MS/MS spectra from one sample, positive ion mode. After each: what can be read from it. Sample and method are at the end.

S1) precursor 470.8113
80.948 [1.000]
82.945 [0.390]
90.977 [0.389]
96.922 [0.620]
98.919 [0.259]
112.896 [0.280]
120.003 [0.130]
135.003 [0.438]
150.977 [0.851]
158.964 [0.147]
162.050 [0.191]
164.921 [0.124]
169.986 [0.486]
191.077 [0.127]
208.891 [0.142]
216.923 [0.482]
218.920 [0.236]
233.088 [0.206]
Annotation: Reads as inorganic or metal-containing ion. Eluted at 0.3 min.

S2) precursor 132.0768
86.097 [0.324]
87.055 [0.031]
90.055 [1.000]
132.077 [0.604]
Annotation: [M+H]+ of C4H9N3O2, probably Creatine, CN(CC(=O)O)C(=N)N. Likely class: Carboxylic acids and derivatives. Eluted at 0.3 min.
Annotated peaks: 132.077 precursor; 90.055 C3H8NO2+
Chance of each structure for C4H9N3O2 [M+H]+: Creatine, CN(CC(=O)O)C(=N)N (0.89); none of these (0.11)

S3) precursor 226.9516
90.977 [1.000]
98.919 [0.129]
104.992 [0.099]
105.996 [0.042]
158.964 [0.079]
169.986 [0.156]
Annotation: Reads as inorganic or metal-containing ion. Eluted at 0.3 min.

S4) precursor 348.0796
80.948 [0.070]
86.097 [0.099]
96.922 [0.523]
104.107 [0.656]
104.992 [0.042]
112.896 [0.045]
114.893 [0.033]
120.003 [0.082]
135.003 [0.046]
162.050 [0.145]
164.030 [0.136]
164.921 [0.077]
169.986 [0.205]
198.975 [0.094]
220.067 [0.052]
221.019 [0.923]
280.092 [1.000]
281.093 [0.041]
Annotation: Small ions: 104.107 C5H14NO+, 86.097 C5H12N+. Commonly read as 104.107 (choline), though other structures fit. Eluted at 0.3 min.

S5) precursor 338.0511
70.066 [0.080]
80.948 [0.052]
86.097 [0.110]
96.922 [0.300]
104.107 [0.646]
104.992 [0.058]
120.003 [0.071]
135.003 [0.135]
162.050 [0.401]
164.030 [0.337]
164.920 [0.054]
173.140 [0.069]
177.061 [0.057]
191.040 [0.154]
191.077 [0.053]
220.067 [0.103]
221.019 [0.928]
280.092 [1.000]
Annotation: Small ions: 104.107 C5H14NO+, 86.097 C5H12N+, 70.066 C4H8N+. Commonly read as 104.107 (choline), though other structures fit. Eluted at 0.3 min.

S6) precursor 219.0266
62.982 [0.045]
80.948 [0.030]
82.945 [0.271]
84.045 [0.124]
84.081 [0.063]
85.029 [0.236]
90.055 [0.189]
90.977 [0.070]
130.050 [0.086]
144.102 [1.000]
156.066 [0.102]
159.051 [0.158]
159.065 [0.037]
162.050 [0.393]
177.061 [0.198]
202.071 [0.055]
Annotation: Small ions: 130.050 C5H8NO3+, 90.055 C3H8NO2+, 85.029 C4H5O2+, 84.045 C4H6NO+. Eluted at 0.3 min.

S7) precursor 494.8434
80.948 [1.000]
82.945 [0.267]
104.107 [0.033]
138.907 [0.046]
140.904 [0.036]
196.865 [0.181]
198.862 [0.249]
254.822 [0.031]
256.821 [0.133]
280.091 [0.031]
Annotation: Reads as inorganic or metal-containing ion. Eluted at 0.3 min.

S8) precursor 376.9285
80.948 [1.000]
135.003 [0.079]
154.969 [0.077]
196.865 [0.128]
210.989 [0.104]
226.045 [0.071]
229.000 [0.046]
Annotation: Reads as inorganic or metal-containing ion. Eluted at 0.3 min.

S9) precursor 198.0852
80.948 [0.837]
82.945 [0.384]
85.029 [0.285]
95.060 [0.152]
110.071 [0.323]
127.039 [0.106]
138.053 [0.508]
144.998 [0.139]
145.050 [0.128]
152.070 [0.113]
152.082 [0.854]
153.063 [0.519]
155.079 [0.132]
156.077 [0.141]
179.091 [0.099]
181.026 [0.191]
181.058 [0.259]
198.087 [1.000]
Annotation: Neutral losses: NH3 to 181.058, HNCO to 155.079, CH3NO to 153.063. Small ions: 156.077 C6H10N3O2+, 127.039 C6H7O3+, 85.029 C4H5O2+. Eluted at 0.3 min.

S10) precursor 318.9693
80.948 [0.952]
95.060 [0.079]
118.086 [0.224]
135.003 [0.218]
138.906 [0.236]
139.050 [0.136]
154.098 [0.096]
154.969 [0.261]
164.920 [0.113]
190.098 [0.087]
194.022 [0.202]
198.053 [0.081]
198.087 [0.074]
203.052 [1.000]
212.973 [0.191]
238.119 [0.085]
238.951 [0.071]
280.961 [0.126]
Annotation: Neutral losses: C6H12O6 to 138.906. Small ions: 118.086 C5H12NO2+, 95.060 C5H7N2+. Eluted at 0.3 min.

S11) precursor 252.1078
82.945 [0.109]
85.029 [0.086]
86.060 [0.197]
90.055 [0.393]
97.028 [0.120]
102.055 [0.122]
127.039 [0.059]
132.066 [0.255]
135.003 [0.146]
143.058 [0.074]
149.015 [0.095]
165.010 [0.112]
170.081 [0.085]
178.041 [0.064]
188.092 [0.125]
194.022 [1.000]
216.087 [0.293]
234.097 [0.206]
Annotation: Ion C9H18NO7+, likely [M+H]+ of C9H17NO7; structure open. Eluted at 0.3 min.
Annotated peaks: 234.097 C9H16NO6+; 216.087 C9H14NO5+; 188.092 C8H14NO4+; 170.081 C8H12NO3+; 132.066 C5H10NO3+; 127.039 C6H7O3+; 102.055 C4H8NO2+; 97.028 C5H5O2+; 90.055 C3H8NO2+; 86.060 C4H8NO+; 85.029 C4H5O2+
Chance of each structure for C9H17NO7 [M+H]+: CC(NC(C=O)C(O)C(O)C(O)CO)C(=O)O (0.33); N-(1-deoxy-fructopyranos-1-yl)-alanine betaine, CC(NCC1(O)OCC(O)C(O)C1O)C(=O)O (0.14); N-(1-Deoxy-1-fructosyl)alanine, CC(NCC1(O)OC(CO)C(O)C1O)C(=O)O (0.11); none of these (0.42)

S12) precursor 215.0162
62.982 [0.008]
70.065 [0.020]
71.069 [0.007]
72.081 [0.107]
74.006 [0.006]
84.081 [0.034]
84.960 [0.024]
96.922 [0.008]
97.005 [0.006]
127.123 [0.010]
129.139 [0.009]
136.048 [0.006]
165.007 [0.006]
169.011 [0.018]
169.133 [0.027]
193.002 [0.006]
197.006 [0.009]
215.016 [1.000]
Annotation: Neutral losses: CH2O2 to 169.011. Eluted at 0.3 min.

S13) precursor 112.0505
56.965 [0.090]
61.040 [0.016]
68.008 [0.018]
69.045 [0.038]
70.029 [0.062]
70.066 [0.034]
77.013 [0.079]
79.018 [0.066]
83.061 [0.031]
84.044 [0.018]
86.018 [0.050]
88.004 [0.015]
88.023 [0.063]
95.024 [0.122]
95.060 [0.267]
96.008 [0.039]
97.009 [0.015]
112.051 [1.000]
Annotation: Ion C4H6N3O+, likely [M+H]+ of C4H5N3O; structure open. Eluted at 0.4 min.

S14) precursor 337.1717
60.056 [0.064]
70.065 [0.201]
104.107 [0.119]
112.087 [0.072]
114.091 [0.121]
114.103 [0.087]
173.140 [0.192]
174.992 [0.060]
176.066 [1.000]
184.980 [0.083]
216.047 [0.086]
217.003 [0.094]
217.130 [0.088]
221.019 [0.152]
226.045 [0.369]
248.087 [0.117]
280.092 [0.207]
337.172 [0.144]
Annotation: Ion formula probably C12H25N4O7+. This scan alone may not settle the call. Eluted at 0.4 min.
Annotated peaks: 337.172 precursor; 248.087 C8H14N3O6+; 217.130 C8H17N4O3+; 176.066 C5H10N3O4+; 173.140 C7H17N4O+; 114.103 C5H12N3+; 114.091 C6H12NO+; 112.087 C5H10N3+; 104.107 C5H14NO+; 70.065 C4H8N+

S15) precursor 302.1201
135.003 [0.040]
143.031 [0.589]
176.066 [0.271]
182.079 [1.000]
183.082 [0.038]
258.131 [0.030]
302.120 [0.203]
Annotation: [M+Na]+ of C11H21NO7, probably CC(C)C(NC(C=O)C(O)C(O)C(O)CO)C(=O)O. This scan alone may not settle the call. Eluted at 0.4 min.
Annotated peaks: 302.120 precursor; 182.079 C7H13NNaO3+; 143.031 C4H8NaO4+
Chance of each structure for C11H21NO7 [M+Na]+: CC(C)C(NC(C=O)C(O)C(O)C(O)CO)C(=O)O (0.75); none of these (0.25)

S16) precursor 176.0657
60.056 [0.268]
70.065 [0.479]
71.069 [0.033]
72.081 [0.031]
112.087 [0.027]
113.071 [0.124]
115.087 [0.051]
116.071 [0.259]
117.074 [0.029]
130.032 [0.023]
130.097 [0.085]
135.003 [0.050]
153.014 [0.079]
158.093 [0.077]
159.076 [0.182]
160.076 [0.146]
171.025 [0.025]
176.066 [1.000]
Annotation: Small ions: 113.071 C5H9N2O+. Eluted at 0.4 min.

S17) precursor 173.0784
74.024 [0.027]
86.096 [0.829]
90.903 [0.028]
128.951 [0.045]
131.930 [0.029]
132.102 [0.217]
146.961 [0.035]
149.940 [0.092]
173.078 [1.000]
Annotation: Reads as inorganic or metal-containing ion. This scan alone may not settle the call. Eluted at 0.4 min.

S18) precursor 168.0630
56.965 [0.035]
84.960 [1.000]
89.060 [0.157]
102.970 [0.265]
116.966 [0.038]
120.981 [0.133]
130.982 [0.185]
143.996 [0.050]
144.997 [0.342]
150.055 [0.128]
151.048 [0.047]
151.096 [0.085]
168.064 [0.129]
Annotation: Composition C6H11NNaO3+; not identified further. This ion alone may not settle the call. Much of the strong signal is not assigned to this ion. Eluted at 0.4 min.

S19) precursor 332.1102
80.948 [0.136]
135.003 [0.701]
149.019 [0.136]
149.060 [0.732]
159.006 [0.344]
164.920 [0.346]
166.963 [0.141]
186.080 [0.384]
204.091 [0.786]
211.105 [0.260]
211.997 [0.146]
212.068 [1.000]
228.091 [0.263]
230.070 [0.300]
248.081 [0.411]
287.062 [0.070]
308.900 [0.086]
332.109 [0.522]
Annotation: Tentative formulas, best first: C12H23KNO7+ 0.08. Eluted at 0.4 min.

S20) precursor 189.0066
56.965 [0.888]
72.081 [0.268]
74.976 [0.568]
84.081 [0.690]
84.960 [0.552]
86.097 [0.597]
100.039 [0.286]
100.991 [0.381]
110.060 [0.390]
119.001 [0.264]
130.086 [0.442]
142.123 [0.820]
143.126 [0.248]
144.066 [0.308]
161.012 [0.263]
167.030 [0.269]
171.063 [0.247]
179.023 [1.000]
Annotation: Reads as calcium adduct ion (CaC5H9O5+). Eluted at 0.4 min.

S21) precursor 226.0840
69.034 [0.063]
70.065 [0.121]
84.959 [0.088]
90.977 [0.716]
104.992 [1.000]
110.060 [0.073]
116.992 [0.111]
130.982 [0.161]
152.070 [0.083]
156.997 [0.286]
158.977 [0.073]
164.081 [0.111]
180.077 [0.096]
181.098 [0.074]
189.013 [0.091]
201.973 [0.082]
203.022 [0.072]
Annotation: Ion formula probably C9H17KNO3+. This ion alone may not settle the call. Much of the strong signal is not assigned to this ion. Eluted at 0.4 min.

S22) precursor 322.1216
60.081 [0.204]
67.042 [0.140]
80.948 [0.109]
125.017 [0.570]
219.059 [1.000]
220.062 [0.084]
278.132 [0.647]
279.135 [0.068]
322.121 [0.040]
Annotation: Tentative formulas, best first: C15H20N3O3S+ 0.85. If right, neutral C15H19N3O3S, [M+H]+. If C15H20N3O3S+: fragment formulas: 278.132 C14H20N3OS+, 219.059 C11H11N2OS+, 125.017 C5H5N2S+, 60.081 C3H10N+. Neutral losses: CO2 to 278.132. Eluted at 0.4 min.

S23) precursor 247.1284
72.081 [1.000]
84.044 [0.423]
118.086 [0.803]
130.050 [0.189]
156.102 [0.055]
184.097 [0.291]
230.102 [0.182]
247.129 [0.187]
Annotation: [M+H]+ of C10H18N2O5, probably gamma-glutamylvaline, CC(C)C(NC(=O)CCC(N)C(=O)O)C(=O)O. Likely class: Carboxylic acids and derivatives. Eluted at 0.4 min.
Annotated peaks: 247.129 precursor; 230.102 C10H16NO5+; 184.097 C9H14NO3+; 156.102 C8H14NO2+; 130.050 C5H8NO3+; 118.086 C5H12NO2+; 84.044 C4H6NO+; 72.081 C4H10N+ valine immonium
Chance of each structure for C10H18N2O5 [M+H]+: gamma-glutamylvaline, CC(C)C(NC(=O)CCC(N)C(=O)O)C(=O)O (0.71); 2-amino-5-[[(1S)-1-carboxybutyl]amino]-5-oxopentanoic acid, CCCC(NC(=O)CCC(N)C(=O)O)C(=O)O (0.04); none of these (0.25)

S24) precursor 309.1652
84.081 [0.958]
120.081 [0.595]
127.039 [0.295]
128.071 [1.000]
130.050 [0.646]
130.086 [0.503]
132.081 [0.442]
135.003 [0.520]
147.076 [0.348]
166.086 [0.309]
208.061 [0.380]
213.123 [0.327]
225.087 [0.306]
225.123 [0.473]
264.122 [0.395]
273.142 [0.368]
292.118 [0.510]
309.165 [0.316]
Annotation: Ion C12H25N2O7+, likely [M+H]+ of C12H24N2O7; structure open. This scan alone may not settle the call. Eluted at 0.5 min.
Annotated peaks: 309.165 precursor; 225.123 C11H17N2O3+; 225.087 C10H13N2O4+; 213.123 C10H17N2O3+; 166.086 C9H12NO2+; 147.076 C5H11N2O3+; 135.003 C2H3N2O5+; 132.081 C9H10N+; 130.086 C6H12NO2+; 130.050 C5H8NO3+; 128.071 C6H10NO2+; 127.039 C6H7O3+; 120.081 C8H10N+; 84.081 C5H10N+
Chance of each structure for C12H24N2O7 [M+H]+: fructosyl-lysine, NC(CCCCNCC(=O)C(O)C(O)C(O)CO)C(=O)O (0.28); NCCCCC(NCC1(O)OC(CO)C(O)C1O)C(=O)O (0.04); NCCCCC(NCC(=O)C(O)C(O)C(O)CO)C(=O)O (0.04); none of these (0.64)

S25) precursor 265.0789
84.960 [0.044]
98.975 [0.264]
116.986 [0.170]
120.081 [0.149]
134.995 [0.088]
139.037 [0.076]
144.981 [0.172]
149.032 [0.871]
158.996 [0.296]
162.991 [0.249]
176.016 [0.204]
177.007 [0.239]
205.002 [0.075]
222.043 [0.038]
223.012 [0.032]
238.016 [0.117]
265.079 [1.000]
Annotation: [M+Na]+ of C10H14N2O5, probably Thymidine, Cc1cn(C2CC(O)C(CO)O2)c(=O)[nH]c1=O. Eluted at 0.5 min.
